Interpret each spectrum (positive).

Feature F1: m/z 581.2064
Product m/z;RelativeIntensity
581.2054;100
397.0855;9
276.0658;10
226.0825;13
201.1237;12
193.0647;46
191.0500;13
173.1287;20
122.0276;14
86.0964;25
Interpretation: Small ions: 173.1287 C8H17N2O2+, 86.0964 C5H12N+. Commonly read as 86.0964 (leucine or isoleucine immonium), though other structures fit. Eluted at 2.0 min.

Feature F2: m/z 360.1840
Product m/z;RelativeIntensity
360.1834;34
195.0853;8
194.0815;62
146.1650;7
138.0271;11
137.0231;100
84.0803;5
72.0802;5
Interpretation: Tentative formulas, best first: C17H30NO5S+, score 0.28. Small ions: 146.1650 C7H20N3+. Eluted at 2.5 min.

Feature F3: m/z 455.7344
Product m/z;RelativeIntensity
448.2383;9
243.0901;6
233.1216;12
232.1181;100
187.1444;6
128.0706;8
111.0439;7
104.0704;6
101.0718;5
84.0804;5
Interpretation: Small ions: 128.0706 C6H10NO2+, 111.0439 C6H7O2+, 104.0704 C4H10NO2+. Eluted at 3.5 min.

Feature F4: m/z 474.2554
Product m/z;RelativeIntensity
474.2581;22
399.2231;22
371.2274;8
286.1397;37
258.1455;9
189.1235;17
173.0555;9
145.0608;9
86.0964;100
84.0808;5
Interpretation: Neutral losses: C2H5NO2 to 399.2231. Small ions: 173.0555 C6H9N2O4+, 145.0608 C5H9N2O3+, 86.0964 C5H12N+, 84.0808 C5H10N+. Commonly read as 86.0964 (leucine or isoleucine immonium), though other structures fit. Eluted at 4.1 min.

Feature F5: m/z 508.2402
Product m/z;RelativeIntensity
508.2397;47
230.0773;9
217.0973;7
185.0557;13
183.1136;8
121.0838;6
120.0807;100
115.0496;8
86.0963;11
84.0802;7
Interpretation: C23H34N5O8+; most likely C23H33N5O8 as [M+H]+. No structure assigned. Eluted at 4.1 min.
Annotated peaks: 84.0802 C5H10N+; 86.0963 C5H12N+; 115.0496 C4H7N2O2+; 120.0807 C8H10N+; 183.1136 C9H15N2O2+; 185.0557 C7H9N2O4+; 217.0973 C12H13N2O2+; 230.0773 C8H12N3O5+; 508.2397 precursor
Ranked candidates for C23H33N5O8 [M+H]+: 0.09 Asn-Leu-Phe-Asp, CC(C)CC(NC(=O)C(N)CC(N)=O)C(=O)NC(Cc1ccccc1)C(=O)NC(CC(=O)O)C(=O)O; 0.03 CCC(C)C(NC(=O)C(CC(N)=O)NC(=O)C(CC(=O)O)NC(=O)C(N)Cc1ccccc1)C(=O)O (in silico); 0.88 not listed

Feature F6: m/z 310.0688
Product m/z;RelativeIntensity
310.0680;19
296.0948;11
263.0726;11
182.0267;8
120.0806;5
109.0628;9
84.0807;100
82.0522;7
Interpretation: Tentative formulas, best first: C21H12NS+, score 0.14. Small ions: 120.0806 C8H10N+, 84.0807 C5H10N+. Commonly read as 84.0807 (lysine or pipecolate immonium), though other structures fit. Eluted at 4.2 min.

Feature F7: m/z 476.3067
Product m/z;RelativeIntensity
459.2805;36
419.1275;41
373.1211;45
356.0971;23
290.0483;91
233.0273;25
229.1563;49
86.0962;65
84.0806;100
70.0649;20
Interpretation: Neutral losses: NH3 to 459.2805. Small ions: 86.0962 C5H12N+, 84.0806 C5H10N+, 70.0649 C4H8N+. Commonly read as 86.0962 (leucine or isoleucine immonium), 84.0806 (lysine or pipecolate immonium), 70.0649 (proline immonium), though other structures fit. Eluted at 4.6 min.

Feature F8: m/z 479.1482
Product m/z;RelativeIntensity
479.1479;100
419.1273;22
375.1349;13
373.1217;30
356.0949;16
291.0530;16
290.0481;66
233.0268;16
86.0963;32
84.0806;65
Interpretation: Neutral losses: C2H4O2 to 419.1273. Small ions: 86.0963 C5H12N+, 84.0806 C5H10N+. Commonly read as 86.0963 (leucine or isoleucine immonium), 84.0806 (lysine or pipecolate immonium), though other structures fit. Eluted at 4.6 min.

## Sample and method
Source: Burkholderia cenocepacia
Mass spectrometer: impact II
Sample: genotype: hmgA mutant (pyomelanin-producing); method: positive mode, impact II; strain: K56-2; medium: synthetic CF sputum medium (SCFM2)
Dataset: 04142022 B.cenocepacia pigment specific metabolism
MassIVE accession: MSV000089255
